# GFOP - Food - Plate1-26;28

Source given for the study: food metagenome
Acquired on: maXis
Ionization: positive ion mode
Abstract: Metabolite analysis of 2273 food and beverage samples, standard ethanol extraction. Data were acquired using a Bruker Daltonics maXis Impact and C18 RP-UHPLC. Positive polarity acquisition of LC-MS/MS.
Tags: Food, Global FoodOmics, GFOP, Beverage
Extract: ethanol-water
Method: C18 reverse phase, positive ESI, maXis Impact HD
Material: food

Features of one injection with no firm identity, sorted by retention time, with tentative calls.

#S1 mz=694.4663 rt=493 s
184.074 (100, C5H15NO4P+), 283.263 (24, C18H35O2+), 185.080 (11, C9H13O4+), 284.268 (3), 481.262 (3), 266.289 (3)
Identity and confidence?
Ion C35H69NO10P+, likely [M+H]+ of C35H68NO10P; structure open. (p = 0.76).
Structure candidates for C35H69NO10P [M]+, most likely first: CCCCCCCCCCCC(=O)OC1C(COP(=O)(O)OCC[N+](C)(C)C)OC(OC)C1OC(=O)CCCCCCCCCCC, p=0.16; other, p=0.84

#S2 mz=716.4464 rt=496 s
716.445 (100, C35H68NNaO10P+ precursor), 283.264 (42, C18H35O2+), 184.074 (13), 284.265 (11), 713.438 (6), 133.088 (5), 177.111 (3), 613.337 (3), 537.290 (2), 519.267 (2), 83.087 (2), 144.076 (2), 493.267 (2), 714.932 (2)
Which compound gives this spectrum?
Tentatively the lipid PS 29:0 (C35H68NO10P, [M+Na]+). Another ion of the same compound would help confirm this. (p = 0.70)

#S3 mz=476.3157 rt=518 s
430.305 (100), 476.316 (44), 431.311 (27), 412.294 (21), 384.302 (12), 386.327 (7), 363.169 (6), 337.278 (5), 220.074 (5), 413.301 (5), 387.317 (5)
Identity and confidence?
Ion formula probably C31H42NO3+. This scan alone may not settle the call.

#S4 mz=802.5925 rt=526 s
283.264 (100, C18H35O2+), 284.268 (20), 184.074 (19, C12H10NO+), 802.592 (9, C40H84NO14+ precursor), 133.087 (8, C6H13O3+), 177.112 (4, C8H17O4+), 89.061 (3), 415.344 (2), 785.570 (2), 786.571 (2), 327.288 (2), 285.271 (1), 146.979 (1), 185.077 (1)
Annotation?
[M+NH4]+ of C40H80O14; probably CCCCCCCCCCCCCCCC(=O)OCCOCCOCCOCCOCCOCCOCCOCCOCCOCCOCCOCCO or a near isomer. (p = 0.71).
Structure candidates for C40H80O14 [M+NH4]+, most likely first: CCCCCCCCCCCCCCCC(=O)OCCOCCOCCOCCOCCOCCOCCOCCOCCOCCOCCOCCO, p=0.71; other, p=0.29

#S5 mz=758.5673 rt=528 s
283.264 (100, C18H35O2+), 284.267 (27), 184.074 (20), 133.087 (8, C6H13O3+), 758.570 (7, C38H80NO13+ precursor), 89.061 (4), 177.115 (3), 741.536 (3), 339.285 (3), 285.270 (2), 327.291 (1), 221.138 (1), 185.083 (1), 420.332 (1)
Best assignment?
[M+NH4]+ of C38H76O13; probably CCCCCCCCCCCCCCCC(=O)OCCOCCOCCOCCOCCOCCOCCOCCOCCOCCOCCO or a near isomer. Likely class: Fatty Acyls. (p = 0.71).
Structure candidates for C38H76O13 [M+NH4]+, most likely first: CCCCCCCCCCCCCCCC(=O)OCCOCCOCCOCCOCCOCCOCCOCCOCCOCCOCCO, p=0.71; other, p=0.29

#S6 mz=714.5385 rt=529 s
283.264 (100, C18H35O2+), 284.268 (20), 184.075 (9, C12H10NO+), 133.087 (6, C6H13O3+), 177.112 (4), 714.544 (3, C36H76NO12+ precursor), 697.513 (3), 89.061 (3), 285.271 (2), 573.492 (1), 415.348 (1)
What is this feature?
[M+NH4]+ of C36H72O12; probably CCCCCCCCCCCCCCCC(=O)OCCOCCOCCOCCOCCOCCOCCOCCOCCOCCO or a near isomer. Likely class: Fatty Acyls. (p = 0.74).
Structure candidates for C36H72O12 [M+NH4]+, most likely first: CCCCCCCCCCCCCCCC(=O)OCCOCCOCCOCCOCCOCCOCCOCCOCCOCCO, p=0.74; other, p=0.26

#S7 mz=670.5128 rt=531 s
283.265 (100, C18H35O2+), 284.267 (18), 622.031 (7), 285.269 (4), 653.485 (4), 184.075 (3), 133.087 (3), 670.518 (3), 177.112 (2), 283.195 (2), 311.299 (2), 668.595 (2), 89.064 (2)
What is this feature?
[M+NH4]+ of C34H68O11; probably CCCCCCCCCCCCCCCC(=O)OCCOCCOCCOCCOCCOCCOCCOCCOCCO or a near isomer. Likely class: Fatty Acyls. (p = 0.70).
Structure candidates for C34H68O11 [M+NH4]+, most likely first: CCCCCCCCCCCCCCCC(=O)OCCOCCOCCOCCOCCOCCOCCOCCOCCO, p=0.70; other, p=0.30

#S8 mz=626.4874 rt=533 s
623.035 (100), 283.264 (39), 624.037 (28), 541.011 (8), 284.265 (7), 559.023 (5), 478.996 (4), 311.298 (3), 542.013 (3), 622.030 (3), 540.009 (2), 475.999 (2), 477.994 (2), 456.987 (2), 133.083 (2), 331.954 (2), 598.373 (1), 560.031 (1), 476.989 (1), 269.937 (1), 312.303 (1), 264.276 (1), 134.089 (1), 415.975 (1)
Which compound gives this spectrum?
Ion formula C32H68NO10+; adduct and structure open. Some main peaks are unassigned, so the spectrum may be mixed.
